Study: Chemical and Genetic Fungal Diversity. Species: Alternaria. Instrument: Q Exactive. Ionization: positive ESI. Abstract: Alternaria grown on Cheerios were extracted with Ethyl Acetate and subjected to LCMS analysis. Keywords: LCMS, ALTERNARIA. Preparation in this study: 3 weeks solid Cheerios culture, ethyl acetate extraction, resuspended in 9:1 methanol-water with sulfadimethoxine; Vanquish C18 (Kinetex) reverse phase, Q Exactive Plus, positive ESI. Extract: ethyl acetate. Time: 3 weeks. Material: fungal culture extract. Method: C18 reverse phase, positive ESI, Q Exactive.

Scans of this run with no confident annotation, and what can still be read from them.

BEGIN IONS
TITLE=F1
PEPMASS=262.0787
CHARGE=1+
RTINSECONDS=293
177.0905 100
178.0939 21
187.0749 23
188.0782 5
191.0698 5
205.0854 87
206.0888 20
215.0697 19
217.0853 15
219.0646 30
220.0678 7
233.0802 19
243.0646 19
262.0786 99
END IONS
Best ion formula, uncertain: C14H13O5+. What was isolated is the M+1 isotope of that ion. (p = 0.84)

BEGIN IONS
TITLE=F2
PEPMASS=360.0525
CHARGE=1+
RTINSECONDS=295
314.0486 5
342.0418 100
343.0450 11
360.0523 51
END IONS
C17H14NO6S+; most likely C17H13NO6S as [M+H]+. No structure assigned. (p = 0.75)

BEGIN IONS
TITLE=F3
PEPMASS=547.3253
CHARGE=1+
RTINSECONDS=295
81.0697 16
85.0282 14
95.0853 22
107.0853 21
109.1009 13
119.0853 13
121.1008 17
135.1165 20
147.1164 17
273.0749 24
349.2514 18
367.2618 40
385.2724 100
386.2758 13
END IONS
C31H47O8+; most likely C31H46O8 as [M+H]+. No structure assigned. (p = 0.84)

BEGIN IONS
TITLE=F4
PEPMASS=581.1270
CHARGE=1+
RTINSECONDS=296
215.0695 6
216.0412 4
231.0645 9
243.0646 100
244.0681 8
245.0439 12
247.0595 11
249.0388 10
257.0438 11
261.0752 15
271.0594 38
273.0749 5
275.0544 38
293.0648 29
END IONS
Best ion formula, uncertain: C29H25O13+. (p = 0.81)

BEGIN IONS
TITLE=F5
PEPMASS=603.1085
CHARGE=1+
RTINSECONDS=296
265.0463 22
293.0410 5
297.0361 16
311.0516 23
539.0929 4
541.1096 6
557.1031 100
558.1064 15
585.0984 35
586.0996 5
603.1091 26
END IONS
C29H24NaO13+; most likely C29H24O13 as [M+Na]+. No structure assigned. Another ion of the same compound would help confirm this. (p = 0.90)

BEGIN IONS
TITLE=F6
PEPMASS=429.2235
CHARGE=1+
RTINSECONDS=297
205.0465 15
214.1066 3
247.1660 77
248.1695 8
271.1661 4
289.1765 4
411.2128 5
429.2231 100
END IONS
C23H34NaO6+; most likely C23H34O6 as [M+Na]+. No structure assigned. (p = 0.71)

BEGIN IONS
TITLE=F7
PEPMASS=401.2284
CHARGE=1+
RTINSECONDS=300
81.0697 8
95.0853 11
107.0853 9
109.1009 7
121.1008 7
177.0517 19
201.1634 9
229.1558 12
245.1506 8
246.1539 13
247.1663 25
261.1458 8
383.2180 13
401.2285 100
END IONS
Best ion formula, uncertain: C22H34NaO5+. (p = 0.86)

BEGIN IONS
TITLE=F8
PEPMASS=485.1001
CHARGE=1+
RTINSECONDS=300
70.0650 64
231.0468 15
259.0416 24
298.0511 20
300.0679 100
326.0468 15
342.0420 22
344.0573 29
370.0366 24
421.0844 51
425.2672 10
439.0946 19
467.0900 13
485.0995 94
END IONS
C23H21N2O8S+; most likely C23H20N2O8S as [M+H]+. No structure assigned. (p = 0.75)

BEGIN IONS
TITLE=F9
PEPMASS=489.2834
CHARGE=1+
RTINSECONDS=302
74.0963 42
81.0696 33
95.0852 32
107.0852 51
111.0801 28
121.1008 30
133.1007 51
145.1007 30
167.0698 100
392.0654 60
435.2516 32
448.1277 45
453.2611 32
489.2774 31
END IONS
Best ion formula, uncertain: C28H41O7+. (p = 0.79)

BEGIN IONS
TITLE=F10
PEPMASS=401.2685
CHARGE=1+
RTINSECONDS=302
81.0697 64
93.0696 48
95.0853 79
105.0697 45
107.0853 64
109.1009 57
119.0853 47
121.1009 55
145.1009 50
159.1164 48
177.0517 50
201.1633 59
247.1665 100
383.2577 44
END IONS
Ion formula C25H37O4+; adduct and structure open. (p = 0.99)

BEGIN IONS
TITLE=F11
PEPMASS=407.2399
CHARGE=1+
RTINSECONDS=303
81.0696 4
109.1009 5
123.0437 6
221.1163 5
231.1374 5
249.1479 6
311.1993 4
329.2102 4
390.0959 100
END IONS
Best ion formula, uncertain: C23H35O6+. A better scan would help confirm this. Much of the strong signal is not assigned to this ion.

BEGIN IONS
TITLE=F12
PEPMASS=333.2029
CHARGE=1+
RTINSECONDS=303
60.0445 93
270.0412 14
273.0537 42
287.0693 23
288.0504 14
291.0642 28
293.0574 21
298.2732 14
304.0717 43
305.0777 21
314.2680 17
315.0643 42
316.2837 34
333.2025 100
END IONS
Best ion formula, uncertain: C18H30NaO4+. A better scan would help confirm this.

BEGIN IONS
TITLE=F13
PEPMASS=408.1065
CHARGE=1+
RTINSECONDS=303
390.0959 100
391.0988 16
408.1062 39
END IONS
C22H18NO7+; most likely C22H17NO7 as [M+H]+. No structure assigned. (p = 0.77)

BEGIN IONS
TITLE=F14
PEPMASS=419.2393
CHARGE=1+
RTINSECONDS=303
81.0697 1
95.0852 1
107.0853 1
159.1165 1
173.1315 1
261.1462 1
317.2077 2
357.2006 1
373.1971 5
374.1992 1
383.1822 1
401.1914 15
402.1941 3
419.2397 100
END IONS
Best ion formula, uncertain: C22H36NaO6+.

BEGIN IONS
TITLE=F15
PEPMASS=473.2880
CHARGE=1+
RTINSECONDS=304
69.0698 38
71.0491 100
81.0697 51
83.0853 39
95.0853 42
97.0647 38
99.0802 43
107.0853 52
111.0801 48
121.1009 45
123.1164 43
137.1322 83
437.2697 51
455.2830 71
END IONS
Best ion formula, uncertain: C28H41O6+. (p = 0.81)
